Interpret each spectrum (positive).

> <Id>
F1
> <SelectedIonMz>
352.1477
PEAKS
128.0315 ... 29 C3H7NNaO3+
150.0909 ... 7 C9H12NO+
166.0862 ... 16 C9H12NO2+
176.0703 ... 19 C10H10NO2+
177.1025 ... 11 C10H13N2O+
219.1097 ... 7 C10H16N2NaO2+
223.1074 ... 16 C11H15N2O3+
247.1043 ... 17 C11H16N2NaO3+
334.1363 ... 10 C14H21N3NaO5+ (loss of H2O)
352.1470 ... 100 C14H23N3NaO6+ precursor
END
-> C14H23N3NaO6+; most likely C14H23N3O6 as [M+Na]+. No structure assigned. This scan alone may not settle the call. Eluted at 8.6 min.

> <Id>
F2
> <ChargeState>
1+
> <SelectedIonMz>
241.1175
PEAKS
84.0807 ... 20 C5H10N+
110.0963 ... 16 C7H12N+
128.0708 ... 3
130.0862 ... 19 C6H12NO2+
134.0963 ... 100 C9H12N+
151.1227 ... 4 C9H15N2+ (loss of C2H2O4)
154.0855 ... 3
197.1282 ... 98 C10H17N2O2+ (loss of CO2)
223.0595 ... 4
241.1184 ... 12 C11H17N2O4+ precursor
END
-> Ion formula probably C11H17N2O4+. This scan alone may not settle the call. Eluted at 8.6 min.

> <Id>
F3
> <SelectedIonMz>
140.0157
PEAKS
82.0286 ... 1
94.0651 ... 1
96.0442 ... 34 C5H6NO+ (loss of CS)
112.0214 ... 8 C5H6NS+ (loss of CO)
116.9647 ... 2
116.9734 ... 1
122.0316 ... 36
122.0599 ... 2
138.0547 ... 2
140.0163 ... 100 C6H6NOS+ precursor
END
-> Ion formula probably C6H6NOS+. Eluted at 8.6 min.

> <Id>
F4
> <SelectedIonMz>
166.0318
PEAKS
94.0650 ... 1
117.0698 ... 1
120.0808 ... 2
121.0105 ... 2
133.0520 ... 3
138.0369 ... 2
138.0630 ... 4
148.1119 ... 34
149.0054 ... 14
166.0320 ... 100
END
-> Ion formula C8H8NOS+; adduct and structure open. Eluted at 8.6 min.

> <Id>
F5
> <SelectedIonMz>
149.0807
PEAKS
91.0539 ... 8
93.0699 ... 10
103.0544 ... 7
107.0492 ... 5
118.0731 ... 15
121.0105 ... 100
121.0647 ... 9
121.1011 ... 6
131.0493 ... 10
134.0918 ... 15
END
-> Ion formula probably C6H13O4+. Eluted at 8.6 min.

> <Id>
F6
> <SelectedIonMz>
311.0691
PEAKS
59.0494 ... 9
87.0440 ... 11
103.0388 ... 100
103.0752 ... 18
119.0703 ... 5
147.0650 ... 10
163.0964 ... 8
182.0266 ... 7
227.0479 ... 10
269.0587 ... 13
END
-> Neutral losses: C2H2O to 269.0587. Candidate ion formulas, none certain: C13H15N2O5S+, score 0.75. The first would be C13H14N2O5S as [M+H]+. Assuming C13H15N2O5S+: fragment formulas: 269.0587 C11H13N2O4S+, 227.0479 C9H11N2O3S+, 182.0266 C8H8NO2S+, 147.0650 C6H11O4+, 119.0703 C5H11O3+, 103.0752 C5H11O2+, 103.0388 C4H7O3+, 87.0440 C4H7O2+, 59.0494 C3H7O+. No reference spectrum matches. Eluted at 8.6 min.

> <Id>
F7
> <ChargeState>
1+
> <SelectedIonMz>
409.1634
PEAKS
184.0604 ... 6 C8H10NO4+
191.0367 ... 23 C7H11O4S+
208.0634 ... 8 C7H14NO4S+
232.0633 ... 6 C9H14NO4S+
243.0799 ... 5 C10H15N2O3S+
251.9704 ... 5
261.0901 ... 5 C10H17N2O4S+
274.0912 ... 6 C11H16NO7+
279.1003 ... 100 C10H19N2O5S+
391.1526 ... 36 C16H27N2O7S+ (loss of H2O)
END
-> C16H29N2O8S+; most likely C16H28N2O8S as [M+H]+. No structure assigned. This scan alone may not settle the call. Eluted at 8.6 min.

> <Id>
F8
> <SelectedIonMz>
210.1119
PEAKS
69.0699 ... 2 C5H9+
96.0442 ... 13 C5H6NO+
121.0283 ... 6 C7H5O2+ (loss of C4H11NO)
125.0710 ... 1
126.0743 ... 1
164.0899 ... 1
168.0273 ... 15
169.0115 ... 1
192.0992 ... 1
210.1124 ... 100 C11H16NO3+ precursor
END
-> C11H16NO3+; most likely C11H15NO3 as [M+H]+. No structure assigned. Eluted at 8.6 min.

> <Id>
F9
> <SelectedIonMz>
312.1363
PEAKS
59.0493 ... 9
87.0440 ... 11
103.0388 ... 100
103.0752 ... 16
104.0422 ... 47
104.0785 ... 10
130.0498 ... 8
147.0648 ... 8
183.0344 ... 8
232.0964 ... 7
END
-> Low-mass fragments fit 130.0498 C5H8NO3+, 103.0752 C5H11O2+, 103.0388 C4H7O3+, 87.0440 C4H7O2+, 59.0493 C3H7O+. No formula scored well. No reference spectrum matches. Eluted at 8.6 min.

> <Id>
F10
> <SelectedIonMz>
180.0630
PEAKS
105.0334 ... 26 C7H5O+ (loss of H6NNaO2)
108.0444 ... 31 C6H6NO+ (loss of CH5NaO2)
121.0283 ... 52 C7H5O2+ (loss of H6NNaO)
121.0757 ... 9
134.0596 ... 20
134.0684 ... 10
134.0960 ... 11
139.0392 ... 46 C7H7O3+ (loss of H4NNa)
152.0704 ... 23
180.0639 ... 100 C7H11NNaO3+ precursor
END
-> C7H11NNaO3+; most likely C7H11NO3 as [M+Na]+. No structure assigned. This ion alone may not settle the call. Eluted at 8.6 min.

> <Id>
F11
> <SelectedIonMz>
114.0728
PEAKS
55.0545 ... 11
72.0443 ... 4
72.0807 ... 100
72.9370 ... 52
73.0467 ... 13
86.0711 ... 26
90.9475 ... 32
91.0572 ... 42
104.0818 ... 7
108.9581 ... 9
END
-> No formula scored well. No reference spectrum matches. Eluted at 8.6 min.

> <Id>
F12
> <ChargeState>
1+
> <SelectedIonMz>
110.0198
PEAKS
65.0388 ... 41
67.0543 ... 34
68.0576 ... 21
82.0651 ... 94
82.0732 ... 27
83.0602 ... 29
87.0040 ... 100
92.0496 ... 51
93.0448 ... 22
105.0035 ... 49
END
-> Reads as magnesium adduct ion (MgC2H4N3O+). This scan alone may not settle the call. Eluted at 8.6 min.

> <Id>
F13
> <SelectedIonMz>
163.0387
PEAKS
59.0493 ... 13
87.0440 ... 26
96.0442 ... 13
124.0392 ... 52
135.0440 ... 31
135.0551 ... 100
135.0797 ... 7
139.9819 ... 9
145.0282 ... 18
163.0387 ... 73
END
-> C9H7O3+; most likely C9H6O3 as [M+H]+. No structure assigned. Eluted at 8.7 min.

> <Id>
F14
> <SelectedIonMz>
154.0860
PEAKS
100.0391 ... 10 C4H6NO2+ (loss of C4H6)
108.0806 ... 38 C7H10N+ (loss of CH2O2)
111.0444 ... 15 C6H7O2+ (loss of C2H5N)
112.0471 ... 52
124.0755 ... 22 C7H10NO+ (loss of CH2O)
125.0594 ... 8 C7H9O2+ (loss of CH3N)
126.0629 ... 52
126.0911 ... 13 C7H12NO+ (loss of CO)
136.0755 ... 18 C8H10NO+ (loss of H2O)
154.0860 ... 100 C8H12NO2+ precursor
END
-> Ion formula C8H12NO2+; adduct and structure open. Eluted at 8.7 min.

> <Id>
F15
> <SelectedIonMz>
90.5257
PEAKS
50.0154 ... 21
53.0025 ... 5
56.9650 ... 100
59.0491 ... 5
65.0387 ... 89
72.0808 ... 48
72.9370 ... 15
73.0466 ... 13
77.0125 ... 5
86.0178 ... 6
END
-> No formula scored well. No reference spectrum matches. Eluted at 8.7 min.

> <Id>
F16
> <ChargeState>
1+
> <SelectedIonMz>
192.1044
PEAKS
103.0389 ... 9
104.0422 ... 6
108.0477 ... 14 C3H10NOS+ (loss of C5H8O)
128.1069 ... 100 C7H14NO+ (loss of CH4OS)
146.0600 ... 7
146.0955 ... 6
148.1116 ... 4
150.0632 ... 7
164.0701 ... 6
174.0552 ... 4
END
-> Ion formula probably C8H18NO2S+. This scan alone may not settle the call. Eluted at 8.7 min.
Possible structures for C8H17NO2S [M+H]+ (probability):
0.12 6-(2-aminoethylsulfanyl)hexanoic acid, NCCSCCCCCC(=O)O
0.04 O=C(O)CCCCCNCCS (in silico)
0.84 not listed

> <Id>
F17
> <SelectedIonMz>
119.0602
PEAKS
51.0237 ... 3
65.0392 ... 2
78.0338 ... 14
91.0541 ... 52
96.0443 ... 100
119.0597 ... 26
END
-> Ion formula C7H7N2+; adduct and structure open. Eluted at 8.7 min.

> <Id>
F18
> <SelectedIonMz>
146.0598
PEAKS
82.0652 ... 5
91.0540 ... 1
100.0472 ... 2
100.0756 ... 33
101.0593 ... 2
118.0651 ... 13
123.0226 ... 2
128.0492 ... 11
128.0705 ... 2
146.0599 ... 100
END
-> Ion formula C9H8NO+; adduct and structure open. Eluted at 8.7 min.

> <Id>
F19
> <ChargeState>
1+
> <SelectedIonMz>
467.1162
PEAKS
90.0913 ... 5
123.0439 ... 53 C7H7O2+
139.0388 ... 100 C7H7O3+
147.0438 ... 5 C9H7O2+
151.0389 ... 5 C8H7O3+
165.0547 ... 22 C9H9O3+
183.0807 ... 6 C13H11O+
184.0838 ... 9
273.0751 ... 13 C15H13O5+
291.0857 ... 33 C15H15O6+
END
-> Tentatively Epicatechin-7-glucuronide, O=C(O)C1OC(Oc2cc(O)c3c(c2)OC(c2ccc(O)c(O)c2)C(O)C3)C(O)C(O)C1O or a related isomer (C21H22O12, [M+H]+). Eluted at 8.7 min.

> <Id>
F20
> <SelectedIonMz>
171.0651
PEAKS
72.0444 ... 46
81.0698 ... 20 C6H9+ (loss of C2H2O4)
83.0490 ... 35 C5H7O+ (loss of C3H4O3)
83.0853 ... 12 C6H11+ (loss of C2O4)
89.0709 ... 100
97.0648 ... 23 C6H9O+ (loss of C2H2O3)
111.0438 ... 14 C6H7O2+ (loss of C2H4O2)
125.0596 ... 98 C7H9O2+ (loss of CH2O2)
153.0545 ... 42 C8H9O3+ (loss of H2O)
171.0654 ... 71 C8H11O4+ precursor
END
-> C8H11O4+; most likely C8H10O4 as [M+H]+. No structure assigned. Eluted at 8.7 min.

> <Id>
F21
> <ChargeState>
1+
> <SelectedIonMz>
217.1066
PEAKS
57.0338 ... 8 C3H5O+
69.0699 ... 22 C5H9+
97.0646 ... 10 C6H9O+
115.0756 ... 9 C6H11O2+
125.0599 ... 11 C7H9O2+ (loss of C3H8O3)
143.0701 ... 100 C7H11O3+ (loss of C3H6O2)
161.0807 ... 24 C7H13O4+ (loss of C3H4O)
175.1114 ... 5
199.1124 ... 4
217.1066 ... 51 C10H17O5+ precursor
END
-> Ion formula probably C10H17O5+. Eluted at 8.7 min.

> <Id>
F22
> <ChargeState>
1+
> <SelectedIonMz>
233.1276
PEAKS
102.0549 ... 95 C4H8NO2+
123.0804 ... 22 C8H11O+
146.0604 ... 17 C9H8NO+ (loss of C4H9NO)
151.0751 ... 23 C9H11O2+ (loss of C4H6N2)
160.0754 ... 16 C10H10NO+ (loss of C3H7NO)
187.1119 ... 16
188.0704 ... 100 C11H10NO2+ (loss of C2H7N)
191.0702 ... 13
215.1065 ... 15
233.1281 ... 46 C13H17N2O2+ precursor
END
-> Ion formula probably C13H17N2O2+. Eluted at 8.7 min.

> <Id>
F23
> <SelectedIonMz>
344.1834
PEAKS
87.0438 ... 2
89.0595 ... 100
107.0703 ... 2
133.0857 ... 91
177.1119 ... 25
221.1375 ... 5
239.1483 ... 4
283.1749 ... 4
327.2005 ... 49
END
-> Low-mass fragments fit 133.0857 C6H13O3+, 89.0595 C4H9O2+. No formula scored well. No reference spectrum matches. Eluted at 8.7 min.

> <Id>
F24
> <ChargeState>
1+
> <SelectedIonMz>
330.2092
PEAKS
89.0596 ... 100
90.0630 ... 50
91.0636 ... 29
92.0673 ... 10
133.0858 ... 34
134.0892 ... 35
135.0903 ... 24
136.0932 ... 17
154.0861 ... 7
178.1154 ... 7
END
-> Low-mass fragments fit 154.0861 C8H12NO2+, 133.0858 C6H13O3+, 89.0596 C4H9O2+. No formula scored well. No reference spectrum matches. Eluted at 8.7 min.

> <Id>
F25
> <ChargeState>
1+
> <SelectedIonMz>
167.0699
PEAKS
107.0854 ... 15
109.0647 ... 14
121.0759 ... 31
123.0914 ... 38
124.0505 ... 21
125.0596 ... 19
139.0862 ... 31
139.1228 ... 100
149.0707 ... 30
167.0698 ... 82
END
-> C9H11O3+; most likely C9H10O3 as [M+H]+. No structure assigned. Eluted at 8.8 min.

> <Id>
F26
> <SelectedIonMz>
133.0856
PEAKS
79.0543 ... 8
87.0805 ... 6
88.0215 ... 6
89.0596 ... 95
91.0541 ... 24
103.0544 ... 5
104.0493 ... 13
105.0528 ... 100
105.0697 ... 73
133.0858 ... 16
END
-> Ion formula C6H13O3+; adduct and structure open. May be an in-source fragment. Eluted at 8.8 min.

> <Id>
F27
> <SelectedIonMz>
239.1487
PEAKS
89.0596 ... 100 C4H9O2+
107.0701 ... 3
128.1069 ... 5
133.0858 ... 47 C6H13O3+
151.0964 ... 3
177.1120 ... 3
195.1227 ... 2
203.0815 ... 3
222.0318 ... 5
239.1492 ... 11 C10H23O6+ precursor
END
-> [M+H]+ of C10H22O6, probably pentaethylene glycol, OCCOCCOCCOCCOCCO. Eluted at 8.8 min.
Possible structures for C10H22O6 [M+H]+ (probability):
0.88 pentaethylene glycol, OCCOCCOCCOCCOCCO
0.12 not listed

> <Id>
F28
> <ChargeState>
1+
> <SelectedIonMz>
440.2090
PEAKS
114.0660 ... 7
122.0269 ... 100 C3H8NO2S+
237.1632 ... 12 C18H21+
255.1738 ... 94 C18H23O+
265.1577 ... 4 C19H21O+
273.1846 ... 3
283.1687 ... 48 C19H23O2+
301.1792 ... 53 C19H25O3+
351.1616 ... 27 C19H27O4S+ (loss of C3H7NO2)
440.2093 ... 39 C22H34NO6S+ precursor
END
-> Ion formula probably C22H34NO6S+. Eluted at 8.8 min.

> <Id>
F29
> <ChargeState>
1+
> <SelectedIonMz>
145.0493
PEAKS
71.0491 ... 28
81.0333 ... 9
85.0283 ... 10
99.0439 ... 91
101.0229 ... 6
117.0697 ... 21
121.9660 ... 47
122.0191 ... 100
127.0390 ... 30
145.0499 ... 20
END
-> Ion formula C6H9O4+; adduct and structure open. Eluted at 8.8 min.

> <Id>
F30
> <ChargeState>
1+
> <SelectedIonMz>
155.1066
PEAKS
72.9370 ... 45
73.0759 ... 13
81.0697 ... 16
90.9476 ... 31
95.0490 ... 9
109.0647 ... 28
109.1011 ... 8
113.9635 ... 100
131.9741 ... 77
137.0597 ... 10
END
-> C9H15O2+; most likely C9H14O2 as [M+H]+. No structure assigned. Some main peaks are unassigned, so the spectrum may be mixed. Eluted at 8.8 min.

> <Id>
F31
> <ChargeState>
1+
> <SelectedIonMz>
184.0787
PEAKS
60.0446 ... 41 C2H6NO+
95.0126 ... 9
125.0418 ... 42 C7H9S+ (loss of C2H5NO)
138.0372 ... 3 C7H8NS+ (loss of C2H6O)
138.0548 ... 16
138.1277 ... 2
142.0320 ... 2 C6H8NOS+ (loss of C3H6)
166.0320 ... 3
166.0867 ... 2
184.0790 ... 100 C9H14NOS+ precursor
END
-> C9H14NOS+; most likely C9H13NOS as [M+H]+. No structure assigned. Eluted at 8.8 min.
Possible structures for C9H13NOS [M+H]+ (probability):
0.10 N-(2-thiophen-2-ylpropan-2-yl)acetamide, CC(=O)NC(C)(C)c1cccs1
0.90 not listed

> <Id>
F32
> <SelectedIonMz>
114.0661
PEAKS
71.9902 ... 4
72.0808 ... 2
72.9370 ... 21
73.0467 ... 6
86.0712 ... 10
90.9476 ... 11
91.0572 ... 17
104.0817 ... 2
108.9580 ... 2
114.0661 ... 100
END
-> Ion formula probably C4H8N3O+. This spectrum alone may not be enough to confirm it. Eluted at 8.9 min.

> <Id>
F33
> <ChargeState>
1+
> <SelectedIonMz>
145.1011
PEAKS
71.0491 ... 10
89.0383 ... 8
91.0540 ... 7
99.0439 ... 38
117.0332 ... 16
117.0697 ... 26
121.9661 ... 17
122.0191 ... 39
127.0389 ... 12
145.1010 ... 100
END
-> Ion formula probably C11H13+. Eluted at 8.9 min.

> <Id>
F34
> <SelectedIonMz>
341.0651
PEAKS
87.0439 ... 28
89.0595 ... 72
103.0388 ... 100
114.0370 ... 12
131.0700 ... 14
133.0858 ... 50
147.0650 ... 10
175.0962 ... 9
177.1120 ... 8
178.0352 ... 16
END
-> Low-mass fragments fit 147.0650 C6H11O4+, 133.0858 C6H13O3+, 131.0700 C6H11O3+, 103.0388 C4H7O3+, 89.0595 C4H9O2+, 87.0439 C4H7O2+. Candidate ion formulas, none certain: C10H17N2O9S+, score 0.10. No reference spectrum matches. Eluted at 8.9 min.

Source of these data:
Organism: Homo sapiens
Preparation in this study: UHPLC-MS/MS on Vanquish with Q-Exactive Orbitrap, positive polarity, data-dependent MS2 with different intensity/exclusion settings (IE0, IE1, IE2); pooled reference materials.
Material: urine
Method: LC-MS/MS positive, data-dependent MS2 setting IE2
Treatment: nonsmokers
Dataset: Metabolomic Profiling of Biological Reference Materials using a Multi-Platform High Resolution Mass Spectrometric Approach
